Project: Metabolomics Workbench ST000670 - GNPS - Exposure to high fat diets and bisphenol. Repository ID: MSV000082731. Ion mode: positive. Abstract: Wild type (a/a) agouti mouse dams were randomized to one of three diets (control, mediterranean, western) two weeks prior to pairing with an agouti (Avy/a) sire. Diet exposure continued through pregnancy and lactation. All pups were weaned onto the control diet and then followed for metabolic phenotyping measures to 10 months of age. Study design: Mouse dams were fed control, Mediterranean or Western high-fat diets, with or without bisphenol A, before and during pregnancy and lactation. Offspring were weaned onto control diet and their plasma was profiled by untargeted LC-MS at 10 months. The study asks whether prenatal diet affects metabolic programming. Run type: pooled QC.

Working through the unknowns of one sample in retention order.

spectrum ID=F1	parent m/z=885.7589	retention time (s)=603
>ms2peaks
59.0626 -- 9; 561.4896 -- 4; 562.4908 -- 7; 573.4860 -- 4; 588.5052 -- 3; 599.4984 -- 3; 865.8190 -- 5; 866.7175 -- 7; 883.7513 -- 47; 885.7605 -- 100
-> Best ion formula, uncertain: C55H101N2O6+. Another ion of the same compound would help confirm this.

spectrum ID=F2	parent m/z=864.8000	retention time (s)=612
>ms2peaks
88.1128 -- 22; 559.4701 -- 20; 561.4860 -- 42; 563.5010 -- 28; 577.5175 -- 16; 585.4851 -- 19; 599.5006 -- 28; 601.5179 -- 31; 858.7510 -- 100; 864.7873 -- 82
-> Best ion formula, uncertain: C54H106NO6+. The call may need more than this one scan. Some main peaks are unassigned, so the spectrum may be mixed.

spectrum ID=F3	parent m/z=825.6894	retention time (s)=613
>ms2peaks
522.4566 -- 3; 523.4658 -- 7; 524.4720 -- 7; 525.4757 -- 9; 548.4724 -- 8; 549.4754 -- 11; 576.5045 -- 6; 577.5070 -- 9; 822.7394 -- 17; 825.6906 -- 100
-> Best ion formula, uncertain: C51H94NaO6+.

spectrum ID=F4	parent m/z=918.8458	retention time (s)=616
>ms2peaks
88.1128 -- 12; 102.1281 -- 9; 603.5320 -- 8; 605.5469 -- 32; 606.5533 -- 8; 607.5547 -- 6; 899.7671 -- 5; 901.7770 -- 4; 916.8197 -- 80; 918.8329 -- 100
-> Ion formula C58H112NO6+; adduct and structure open.

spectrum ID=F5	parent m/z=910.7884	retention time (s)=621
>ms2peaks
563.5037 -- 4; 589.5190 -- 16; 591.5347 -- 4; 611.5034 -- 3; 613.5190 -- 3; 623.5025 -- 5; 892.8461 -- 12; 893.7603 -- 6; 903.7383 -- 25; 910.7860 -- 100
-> Precursor loses NH3 to 893.7603. Ion formula C58H104NO6+; adduct and structure open. Class: Glycerolipids. Estimated probability 0.93.

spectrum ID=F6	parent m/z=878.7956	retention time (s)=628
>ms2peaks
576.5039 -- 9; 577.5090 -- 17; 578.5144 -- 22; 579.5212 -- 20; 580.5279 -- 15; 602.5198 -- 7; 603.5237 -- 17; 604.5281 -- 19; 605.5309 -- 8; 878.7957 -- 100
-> No formula scored well. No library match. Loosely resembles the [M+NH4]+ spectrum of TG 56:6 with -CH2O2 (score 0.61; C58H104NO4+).

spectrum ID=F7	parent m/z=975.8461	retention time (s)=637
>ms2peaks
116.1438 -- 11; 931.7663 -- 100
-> Best ion formula, uncertain: C56H116N2O8P+. Some main peaks are unassigned, so the spectrum may be mixed.

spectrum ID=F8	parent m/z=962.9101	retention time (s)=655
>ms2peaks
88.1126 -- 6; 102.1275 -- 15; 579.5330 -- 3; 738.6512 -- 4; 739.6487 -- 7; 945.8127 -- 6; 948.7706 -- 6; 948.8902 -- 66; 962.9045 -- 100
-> Best ion formula, uncertain: C61H120NO6+. Estimated probability 0.79.

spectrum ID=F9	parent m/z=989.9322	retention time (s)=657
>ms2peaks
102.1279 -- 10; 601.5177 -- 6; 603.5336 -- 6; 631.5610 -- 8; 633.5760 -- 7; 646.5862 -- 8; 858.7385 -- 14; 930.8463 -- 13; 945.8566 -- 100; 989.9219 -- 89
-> Best ion formula, uncertain: C63H122NO6+. What was isolated is the M+1 isotope of that ion.

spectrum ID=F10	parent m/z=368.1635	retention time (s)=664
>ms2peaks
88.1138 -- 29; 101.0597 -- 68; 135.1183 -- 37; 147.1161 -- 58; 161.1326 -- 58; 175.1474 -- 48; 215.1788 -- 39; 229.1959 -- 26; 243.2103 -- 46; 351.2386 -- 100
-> Low-mass fragments fit 161.1326 C12H17+, 147.1161 C11H15+. No formula scored well. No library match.

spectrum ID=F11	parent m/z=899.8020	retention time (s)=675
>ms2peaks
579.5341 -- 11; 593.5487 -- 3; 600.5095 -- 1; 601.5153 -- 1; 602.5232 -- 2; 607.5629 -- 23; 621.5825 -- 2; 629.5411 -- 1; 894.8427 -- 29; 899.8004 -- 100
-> Ion formula C56H108NaO6+; adduct and structure open. Class: Glycerolipids. Estimated probability 0.98.

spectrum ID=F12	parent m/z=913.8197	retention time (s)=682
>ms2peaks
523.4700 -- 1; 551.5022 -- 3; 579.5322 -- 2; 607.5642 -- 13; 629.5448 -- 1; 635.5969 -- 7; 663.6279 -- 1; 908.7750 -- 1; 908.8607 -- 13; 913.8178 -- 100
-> Ion formula C57H110NaO6+; adduct and structure open. Class: Glycerolipids. Estimated probability 0.95.

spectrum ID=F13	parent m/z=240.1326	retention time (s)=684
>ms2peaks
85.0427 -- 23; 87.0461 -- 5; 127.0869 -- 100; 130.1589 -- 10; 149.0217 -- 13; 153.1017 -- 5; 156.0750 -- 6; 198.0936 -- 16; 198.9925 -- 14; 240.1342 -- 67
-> Low-mass fragments fit 127.0869 C6H11N2O+. No formula scored well. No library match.

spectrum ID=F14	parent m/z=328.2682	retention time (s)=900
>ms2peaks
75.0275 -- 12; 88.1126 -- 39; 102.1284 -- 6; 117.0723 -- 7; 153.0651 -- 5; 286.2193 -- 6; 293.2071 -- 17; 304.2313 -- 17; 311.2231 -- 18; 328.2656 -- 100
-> Low-mass fragments fit 102.1284 C6H16N+, 88.1126 C5H14N+. No formula scored well. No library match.

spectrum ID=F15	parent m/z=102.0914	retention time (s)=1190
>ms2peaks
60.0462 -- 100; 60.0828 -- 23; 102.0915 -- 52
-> Best ion formula, uncertain: C5H12NO+.
